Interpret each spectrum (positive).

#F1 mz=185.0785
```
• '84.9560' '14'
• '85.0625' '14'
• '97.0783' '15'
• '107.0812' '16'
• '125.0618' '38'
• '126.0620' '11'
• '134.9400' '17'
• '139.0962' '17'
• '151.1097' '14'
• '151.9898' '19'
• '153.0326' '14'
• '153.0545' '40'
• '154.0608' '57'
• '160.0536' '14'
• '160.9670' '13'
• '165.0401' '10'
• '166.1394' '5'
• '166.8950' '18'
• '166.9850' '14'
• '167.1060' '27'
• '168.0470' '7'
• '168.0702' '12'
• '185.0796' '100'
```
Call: The ion is C9H13O4+. A better scan would help confirm this. RT = 2.2 min

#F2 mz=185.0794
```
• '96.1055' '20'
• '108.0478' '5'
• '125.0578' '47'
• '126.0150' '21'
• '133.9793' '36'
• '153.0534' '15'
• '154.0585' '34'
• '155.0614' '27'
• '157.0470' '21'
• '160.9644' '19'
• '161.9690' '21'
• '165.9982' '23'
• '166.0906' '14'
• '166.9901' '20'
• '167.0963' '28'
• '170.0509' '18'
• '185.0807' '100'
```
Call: The ion is C9H13O4+. A better scan would help confirm this. Much of the strong signal is not assigned to this ion. RT = 2.2 min

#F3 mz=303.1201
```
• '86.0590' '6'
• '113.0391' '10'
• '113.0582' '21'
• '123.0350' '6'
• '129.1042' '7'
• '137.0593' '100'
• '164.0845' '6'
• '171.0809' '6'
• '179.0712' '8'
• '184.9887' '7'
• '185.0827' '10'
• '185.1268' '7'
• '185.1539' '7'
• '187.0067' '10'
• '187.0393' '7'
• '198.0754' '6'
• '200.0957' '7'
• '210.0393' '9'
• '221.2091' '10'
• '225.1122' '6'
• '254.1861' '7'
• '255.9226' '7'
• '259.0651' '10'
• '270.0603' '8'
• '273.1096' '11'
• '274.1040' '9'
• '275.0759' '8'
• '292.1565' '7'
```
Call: The ion is C17H19O5+. A better scan would help confirm this. RT = 2.2 min.
Annotated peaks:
113.0391: C9H5+ (C8H14O5 lost)
113.0582: C6H9O2+ (C11H10O3 lost)
137.0593: C8H9O2+ (C9H10O3 lost)
171.0809: C12H11O+ (C5H8O4 lost)
179.0712: C10H11O3+ (C7H8O2 lost)
185.0827: C9H13O4+ (C8H6O lost)
187.0393: C11H7O3+ (C6H12O2 lost)
273.1096: C16H17O4+ (CH2O lost)

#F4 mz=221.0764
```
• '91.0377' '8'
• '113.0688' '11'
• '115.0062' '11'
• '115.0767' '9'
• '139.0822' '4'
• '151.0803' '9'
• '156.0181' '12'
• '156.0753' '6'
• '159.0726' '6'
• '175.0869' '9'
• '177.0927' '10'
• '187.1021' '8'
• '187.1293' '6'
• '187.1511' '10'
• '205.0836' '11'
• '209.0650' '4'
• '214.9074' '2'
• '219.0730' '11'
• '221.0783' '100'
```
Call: The ion is C10H14NaO4+. Another ion of the same compound would help confirm this. RT = 2.2 min

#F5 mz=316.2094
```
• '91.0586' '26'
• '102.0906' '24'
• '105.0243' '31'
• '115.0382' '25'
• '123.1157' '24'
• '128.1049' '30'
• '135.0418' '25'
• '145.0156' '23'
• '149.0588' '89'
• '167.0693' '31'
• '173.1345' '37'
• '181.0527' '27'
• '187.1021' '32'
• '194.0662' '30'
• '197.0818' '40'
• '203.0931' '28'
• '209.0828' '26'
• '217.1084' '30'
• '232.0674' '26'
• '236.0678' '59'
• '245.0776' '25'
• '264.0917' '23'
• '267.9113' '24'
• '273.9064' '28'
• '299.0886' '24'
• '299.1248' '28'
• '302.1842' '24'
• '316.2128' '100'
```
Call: Ion formula probably C16H30NO5+. A better scan would help confirm this. Much of the strong signal is not assigned to this ion. RT = 2.2 min

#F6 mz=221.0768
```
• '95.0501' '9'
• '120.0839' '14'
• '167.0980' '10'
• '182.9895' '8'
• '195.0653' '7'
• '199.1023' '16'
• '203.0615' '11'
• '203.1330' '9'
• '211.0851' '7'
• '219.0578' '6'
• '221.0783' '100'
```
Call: The ion is C10H14NaO4+. Another ion of the same compound would help confirm this. RT = 2.2 min

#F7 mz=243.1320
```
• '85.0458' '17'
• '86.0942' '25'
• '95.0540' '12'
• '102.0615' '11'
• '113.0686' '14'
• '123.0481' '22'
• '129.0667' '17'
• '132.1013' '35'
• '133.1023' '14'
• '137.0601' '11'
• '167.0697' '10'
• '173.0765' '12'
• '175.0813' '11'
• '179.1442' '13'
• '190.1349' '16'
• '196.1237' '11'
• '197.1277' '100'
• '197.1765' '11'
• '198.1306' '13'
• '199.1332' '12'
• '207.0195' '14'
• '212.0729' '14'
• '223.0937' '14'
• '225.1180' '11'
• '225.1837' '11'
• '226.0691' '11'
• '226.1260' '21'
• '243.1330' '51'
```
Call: C11H19N2O4+; most likely C11H18N2O4 as [M+H]+. No structure assigned. RT = 2.2 min

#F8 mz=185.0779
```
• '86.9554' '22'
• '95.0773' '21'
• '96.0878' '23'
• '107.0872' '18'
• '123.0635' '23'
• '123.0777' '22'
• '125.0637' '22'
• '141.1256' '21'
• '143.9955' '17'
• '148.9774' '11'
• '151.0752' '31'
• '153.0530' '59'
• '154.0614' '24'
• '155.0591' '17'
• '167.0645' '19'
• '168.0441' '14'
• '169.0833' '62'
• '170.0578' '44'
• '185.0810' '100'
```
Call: Losses from the precursor: CH4O to 153.0530. Fragments with one fitting formula: 107.0872 C8H11+. RT = 2.3 min

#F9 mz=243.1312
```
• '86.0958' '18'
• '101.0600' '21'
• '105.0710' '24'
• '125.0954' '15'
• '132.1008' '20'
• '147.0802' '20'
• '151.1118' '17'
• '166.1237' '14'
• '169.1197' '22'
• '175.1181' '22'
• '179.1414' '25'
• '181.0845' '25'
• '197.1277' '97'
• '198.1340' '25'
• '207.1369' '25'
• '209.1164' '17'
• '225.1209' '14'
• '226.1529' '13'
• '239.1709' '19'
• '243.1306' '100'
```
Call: Losses from the precursor: H2O to 225.1209, CH2O2 to 197.1277. Fragments with one fitting formula: 86.0958 C5H12N+. Formula candidates: C11H19N2O4+ (score 0.38, explains 59%). RT = 2.3 min

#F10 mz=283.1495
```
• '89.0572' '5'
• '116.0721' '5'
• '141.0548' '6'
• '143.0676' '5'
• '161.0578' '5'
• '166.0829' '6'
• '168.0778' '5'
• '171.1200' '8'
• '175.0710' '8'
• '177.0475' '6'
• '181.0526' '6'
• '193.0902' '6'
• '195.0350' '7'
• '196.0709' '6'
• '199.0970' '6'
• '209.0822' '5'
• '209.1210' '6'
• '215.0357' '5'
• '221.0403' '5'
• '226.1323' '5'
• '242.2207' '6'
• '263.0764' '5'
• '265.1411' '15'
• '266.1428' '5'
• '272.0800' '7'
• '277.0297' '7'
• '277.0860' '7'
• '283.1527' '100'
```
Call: Losses from the precursor: H2O to 265.1411. Fragments with one fitting formula: 116.0721 C5H10NO2+. RT = 2.5 min

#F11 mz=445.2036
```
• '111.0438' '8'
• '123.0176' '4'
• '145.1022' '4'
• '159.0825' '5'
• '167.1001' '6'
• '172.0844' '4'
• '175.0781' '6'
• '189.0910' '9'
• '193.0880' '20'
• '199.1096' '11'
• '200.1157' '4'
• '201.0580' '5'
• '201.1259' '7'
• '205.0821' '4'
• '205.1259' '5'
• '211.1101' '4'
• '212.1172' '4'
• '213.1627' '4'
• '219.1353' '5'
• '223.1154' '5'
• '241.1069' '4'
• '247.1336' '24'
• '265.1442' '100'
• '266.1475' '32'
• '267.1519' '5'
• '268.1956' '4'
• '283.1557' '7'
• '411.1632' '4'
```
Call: [M+H]+ of C21H32O10; a weak lead is dihydrophaseic acid 4-O-glucoside, CC(C=CC1(O)C2(C)COC1(C)CC(OC1OC(CO)C(O)C(O)C1O)C2)=CC(=O)O or something close to it. Class: Prenol lipids. RT = 2.5 min.
Annotated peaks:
111.0438: C6H7O2+
189.0910: C12H13O2+
193.0880: C11H13O3+
199.1096: C14H15O+
201.1259: C14H17O+
211.1101: C15H15O+
213.1627: C16H21+
223.1154: C9H19O6+
247.1336: C15H19O3+ (C6H14O7 lost)
265.1442: C15H21O4+ (C6H12O6 lost)
283.1557: C15H23O5+ (C6H10O5 lost)
Candidates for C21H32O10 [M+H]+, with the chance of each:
dihydrophaseic acid 4-O-glucoside, CC(C=CC1(O)C2(C)COC1(C)CC(OC1OC(CO)C(O)C(O)C1O)C2)=CC(=O)O (0.67)
CC1C2(OC3OC(CO)C(O)C(O)C3O)CC34CC(=O)OC3(CC(O)C4C)C1(C)CO2 (0.09)
not listed (0.24)

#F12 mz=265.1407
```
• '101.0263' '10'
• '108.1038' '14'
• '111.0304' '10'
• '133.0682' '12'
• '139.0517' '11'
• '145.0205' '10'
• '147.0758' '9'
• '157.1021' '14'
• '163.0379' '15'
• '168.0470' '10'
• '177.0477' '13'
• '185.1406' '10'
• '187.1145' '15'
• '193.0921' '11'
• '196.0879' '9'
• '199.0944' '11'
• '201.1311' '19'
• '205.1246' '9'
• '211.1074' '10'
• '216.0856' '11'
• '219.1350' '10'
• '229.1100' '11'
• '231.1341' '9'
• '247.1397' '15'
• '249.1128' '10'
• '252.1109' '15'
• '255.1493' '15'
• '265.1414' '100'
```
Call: Ion formula probably C15H21O4+. A better scan would help confirm this. Much of the strong signal is not assigned to this ion. RT = 2.5 min

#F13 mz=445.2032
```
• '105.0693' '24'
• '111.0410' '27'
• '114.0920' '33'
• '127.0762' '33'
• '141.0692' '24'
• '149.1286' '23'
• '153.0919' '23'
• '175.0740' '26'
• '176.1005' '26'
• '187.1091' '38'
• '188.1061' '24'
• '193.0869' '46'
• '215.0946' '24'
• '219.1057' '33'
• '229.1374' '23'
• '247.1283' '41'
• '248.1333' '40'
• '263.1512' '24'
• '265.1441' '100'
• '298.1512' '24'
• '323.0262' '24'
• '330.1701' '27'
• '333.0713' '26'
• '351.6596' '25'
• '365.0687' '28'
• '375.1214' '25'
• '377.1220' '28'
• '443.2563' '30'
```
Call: The ion is C21H33O10+. A better scan would help confirm this. Much of the strong signal is not assigned to this ion. RT = 2.6 min

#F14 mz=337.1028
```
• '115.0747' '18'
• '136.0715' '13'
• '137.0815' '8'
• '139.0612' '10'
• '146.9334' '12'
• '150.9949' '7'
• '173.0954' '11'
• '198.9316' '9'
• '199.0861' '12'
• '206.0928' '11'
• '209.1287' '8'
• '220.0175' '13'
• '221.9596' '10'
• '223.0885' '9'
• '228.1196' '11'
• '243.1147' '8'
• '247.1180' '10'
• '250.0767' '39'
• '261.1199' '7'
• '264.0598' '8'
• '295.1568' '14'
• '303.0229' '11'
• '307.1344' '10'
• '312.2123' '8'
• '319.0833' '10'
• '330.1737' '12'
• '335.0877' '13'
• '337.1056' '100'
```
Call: Ion formula probably C18H18NaO5+. Another ion of the same compound would help confirm this. RT = 2.6 min

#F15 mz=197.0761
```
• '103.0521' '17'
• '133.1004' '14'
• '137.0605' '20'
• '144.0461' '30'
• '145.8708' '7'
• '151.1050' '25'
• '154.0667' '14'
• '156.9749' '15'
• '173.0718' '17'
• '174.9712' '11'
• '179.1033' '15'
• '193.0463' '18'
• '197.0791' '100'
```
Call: Ion formula probably C8H14NaO4+. A better scan would help confirm this. RT = 2.6 min

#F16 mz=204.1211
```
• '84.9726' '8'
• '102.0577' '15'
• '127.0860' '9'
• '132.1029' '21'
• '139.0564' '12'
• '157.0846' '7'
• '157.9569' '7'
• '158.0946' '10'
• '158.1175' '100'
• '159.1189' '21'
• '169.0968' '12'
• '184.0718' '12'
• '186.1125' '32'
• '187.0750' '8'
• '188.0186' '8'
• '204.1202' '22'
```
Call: Ion formula probably C9H18NO4+. Class: Carboxylic acids and derivatives. RT = 2.6 min.
Annotated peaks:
132.1029: C6H14NO2+ (C3H4O2 lost)
157.0846: C8H13O3+ (CH5NO lost)
158.1175: C8H16NO2+ (CH2O2 lost)
186.1125: C9H16NO3+ (H2O lost)

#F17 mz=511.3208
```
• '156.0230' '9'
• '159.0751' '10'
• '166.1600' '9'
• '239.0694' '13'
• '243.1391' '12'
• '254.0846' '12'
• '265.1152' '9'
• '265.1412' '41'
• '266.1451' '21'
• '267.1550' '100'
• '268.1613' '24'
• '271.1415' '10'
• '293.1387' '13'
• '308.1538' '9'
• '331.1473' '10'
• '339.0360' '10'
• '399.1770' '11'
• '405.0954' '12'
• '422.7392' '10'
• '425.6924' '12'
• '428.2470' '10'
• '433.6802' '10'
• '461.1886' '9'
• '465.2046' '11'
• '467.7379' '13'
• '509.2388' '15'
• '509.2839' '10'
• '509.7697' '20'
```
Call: The ion is C26H48NaO8+. A better scan would help confirm this. RT = 2.7 min

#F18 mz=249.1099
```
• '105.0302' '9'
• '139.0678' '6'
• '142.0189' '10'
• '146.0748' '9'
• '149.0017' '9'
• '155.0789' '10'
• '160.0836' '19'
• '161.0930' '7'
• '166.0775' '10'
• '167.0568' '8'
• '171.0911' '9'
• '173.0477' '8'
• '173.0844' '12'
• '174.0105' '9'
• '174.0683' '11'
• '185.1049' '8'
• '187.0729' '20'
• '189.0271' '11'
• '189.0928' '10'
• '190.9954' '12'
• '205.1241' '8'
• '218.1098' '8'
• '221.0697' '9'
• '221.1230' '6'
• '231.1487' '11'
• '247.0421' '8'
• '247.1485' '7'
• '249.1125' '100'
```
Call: Ion formula probably C14H17O4+. A better scan would help confirm this. RT = 2.7 min

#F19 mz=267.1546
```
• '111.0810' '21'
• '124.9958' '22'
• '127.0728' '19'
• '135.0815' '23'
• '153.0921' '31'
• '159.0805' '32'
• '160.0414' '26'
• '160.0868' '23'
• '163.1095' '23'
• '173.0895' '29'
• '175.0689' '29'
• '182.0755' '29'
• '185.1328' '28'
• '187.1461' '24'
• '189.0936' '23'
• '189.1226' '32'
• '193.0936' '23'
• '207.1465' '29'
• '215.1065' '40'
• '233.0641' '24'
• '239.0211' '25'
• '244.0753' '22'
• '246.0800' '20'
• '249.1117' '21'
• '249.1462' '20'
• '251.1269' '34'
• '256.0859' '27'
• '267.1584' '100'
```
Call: Ion formula probably C13H24NaO4+. A better scan would help confirm this. RT = 2.8 min

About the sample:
Organism or sample type: Homo sapiens
MS platform: maXis
Method: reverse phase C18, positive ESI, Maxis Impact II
Clinical group: healthy
Material: skin swab, lower back
Time: Week 4
Data set: Lululemon clothes study
Keywords: clothes, beauty
